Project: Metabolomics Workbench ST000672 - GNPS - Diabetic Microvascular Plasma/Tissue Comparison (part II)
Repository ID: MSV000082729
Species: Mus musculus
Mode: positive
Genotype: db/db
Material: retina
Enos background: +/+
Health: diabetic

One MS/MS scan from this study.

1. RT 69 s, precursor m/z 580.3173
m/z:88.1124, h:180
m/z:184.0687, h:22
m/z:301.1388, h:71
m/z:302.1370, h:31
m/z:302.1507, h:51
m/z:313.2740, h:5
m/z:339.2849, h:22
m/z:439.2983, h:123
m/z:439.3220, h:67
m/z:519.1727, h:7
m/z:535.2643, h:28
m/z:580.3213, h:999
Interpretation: Neutral losses: C2H8NO4P to 439.2983. Small ions: 88.1124 C5H14N+.
